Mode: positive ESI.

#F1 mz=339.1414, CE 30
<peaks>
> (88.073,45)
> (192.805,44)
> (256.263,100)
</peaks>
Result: Ion formula C15H24NaO7+; adduct and structure open. Another ion of the same compound would help confirm this. The spectrum may be mixed. Retention 361 s.

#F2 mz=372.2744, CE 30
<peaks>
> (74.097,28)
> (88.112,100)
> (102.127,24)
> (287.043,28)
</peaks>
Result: Best ion formula, uncertain: C20H38NO5+. Confidence 0.61. The spectrum may be mixed. Retention 361 s.
Peak formulas, by exact mass: 74.097 = C4H12N+; 88.112 = C5H14N+; 102.127 = C6H16N+

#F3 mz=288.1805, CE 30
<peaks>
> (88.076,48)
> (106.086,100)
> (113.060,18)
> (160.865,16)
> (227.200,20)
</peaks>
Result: Ion formula C14H26NO5+; adduct and structure open. A better scan would help confirm this. Confidence 0.96. The spectrum may be mixed. Retention 361 s.
Peak formulas, by exact mass: 88.076 = C4H10NO+; 106.086 = C4H12NO2+; 113.060 = C6H9O2+

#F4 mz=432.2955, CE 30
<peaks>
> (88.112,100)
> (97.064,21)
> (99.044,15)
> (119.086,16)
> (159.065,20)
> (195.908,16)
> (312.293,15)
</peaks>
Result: Best ion formula, uncertain: C22H42NO7+. A better scan would help confirm this. Confidence 0.71. The spectrum may be mixed. Retention 359 s.
Peak formulas, by exact mass: 88.112 = C5H14N+; 97.064 = C6H9O+; 99.044 = C5H7O2+; 119.086 = C9H11+; 159.065 = C7H11O4+

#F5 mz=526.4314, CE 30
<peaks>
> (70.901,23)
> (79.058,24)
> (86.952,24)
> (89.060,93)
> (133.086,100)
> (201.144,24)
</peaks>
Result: Best ion formula, uncertain: C27H60NO8+. Confidence 0.55. The spectrum may be mixed. Retention 360 s.

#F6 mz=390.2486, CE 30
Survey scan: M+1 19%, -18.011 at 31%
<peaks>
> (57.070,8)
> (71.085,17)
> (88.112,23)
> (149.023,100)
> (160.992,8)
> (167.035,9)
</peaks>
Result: Best ion formula, uncertain: C19H36NO7+. Another ion of the same compound would help confirm this. Confidence 0.64. Retention 360 s.
Peak formulas, by exact mass: 57.070 = C4H9+; 71.085 = C5H11+; 88.112 = C5H14N+; 149.023 = C8H5O3+

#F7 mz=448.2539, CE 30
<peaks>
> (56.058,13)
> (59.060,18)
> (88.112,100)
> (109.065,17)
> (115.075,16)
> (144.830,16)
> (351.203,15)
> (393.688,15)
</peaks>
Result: Best ion formula, uncertain: C21H38NO9+. A better scan would help confirm this. Confidence 0.83. The spectrum may be mixed. Retention 361 s.
Peak formulas, by exact mass: 88.112 = C5H14N+; 109.065 = C7H9O+; 115.075 = C6H11O2+; 351.203 = C19H29NO5+•

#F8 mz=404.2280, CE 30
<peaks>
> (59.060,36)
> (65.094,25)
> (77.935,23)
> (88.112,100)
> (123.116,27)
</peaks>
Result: Low-mass fragments fit 123.116 C9H15+, 88.112 C5H14N+, 59.060 C2H7N2+. The spectrum may be mixed. Retention 361 s.

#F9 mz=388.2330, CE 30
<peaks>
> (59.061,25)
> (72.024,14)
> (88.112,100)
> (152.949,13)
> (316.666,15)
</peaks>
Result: Best ion formula, uncertain: C19H34NO7+. A better scan would help confirm this. Confidence 0.85. The spectrum may be mixed. Retention 361 s.
Peak formulas, by exact mass: 88.112 = C5H14N+

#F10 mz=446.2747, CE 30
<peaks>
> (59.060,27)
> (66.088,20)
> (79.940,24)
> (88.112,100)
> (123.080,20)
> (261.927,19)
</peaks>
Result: Low-mass fragments fit 123.080 C8H11O+, 88.112 C5H14N+, 59.060 C2H7N2+. The spectrum may be mixed. Retention 359 s.

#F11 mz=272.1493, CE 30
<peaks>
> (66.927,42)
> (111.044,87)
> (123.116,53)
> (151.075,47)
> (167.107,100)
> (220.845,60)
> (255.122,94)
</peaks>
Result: Best ion formula, uncertain: C13H22NO5+. Confidence 0.76. The spectrum may be mixed. Retention 360 s.
Peak formulas, by exact mass: 111.044 = C6H7O2+; 123.116 = C9H15+; 151.075 = C9H11O2+; 167.107 = C10H15O2+; 255.122 = C13H19O5+ loss of NH3

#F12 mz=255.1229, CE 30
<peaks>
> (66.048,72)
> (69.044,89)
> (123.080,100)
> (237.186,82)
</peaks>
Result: Best ion formula, uncertain: C13H19O5+. Another ion of the same compound would help confirm this. Some main peaks are unassigned, so the spectrum may be mixed. The spectrum may be mixed. Retention 360 s.

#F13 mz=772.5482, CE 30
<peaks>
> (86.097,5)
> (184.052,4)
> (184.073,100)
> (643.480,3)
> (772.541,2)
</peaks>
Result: A weak lead: PC 34:3;O, C42H78NO9P, [M+H]+. Confidence 0.65. The spectrum may be mixed. Retention 361 s.
Peak formulas, by exact mass: 86.097 = C5H12N+; 184.073 = C5H15NO4P+; 772.541 = C42H79NO9P+ (precursor)

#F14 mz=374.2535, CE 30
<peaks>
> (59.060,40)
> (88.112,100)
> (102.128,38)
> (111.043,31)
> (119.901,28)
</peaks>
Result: Best ion formula, uncertain: C19H36NO6+. A better scan would help confirm this. Confidence 0.87. The spectrum may be mixed. Retention 360 s.
Peak formulas, by exact mass: 88.112 = C5H14N+; 102.128 = C6H16N+; 111.043 = C6H7O2+

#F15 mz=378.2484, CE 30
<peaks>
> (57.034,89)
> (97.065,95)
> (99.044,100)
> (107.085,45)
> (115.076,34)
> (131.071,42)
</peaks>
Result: Ion formula C18H36NO7+; adduct and structure open. A better scan would help confirm this. Confidence 0.96. The spectrum may be mixed. Retention 361 s.
Peak formulas, by exact mass: 57.034 = C3H5O+; 97.065 = C6H9O+; 99.044 = C5H7O2+; 107.085 = C8H11+; 115.076 = C6H11O2+

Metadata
Organism: Caenorhabditis elegans
Acquired on: Thermo Orbitrap ID-X Tribrid
Study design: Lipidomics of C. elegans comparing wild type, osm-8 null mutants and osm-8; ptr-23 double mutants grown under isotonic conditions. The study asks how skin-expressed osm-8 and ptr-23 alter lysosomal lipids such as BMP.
Sample: material: whole worms (day 1 adults); time: day 1 adult; method: positive mode lipidomics, C18; genotype: osm-8(dr170) mutant; medium: NGM plates with OP50, 51 mM NaCl
Title: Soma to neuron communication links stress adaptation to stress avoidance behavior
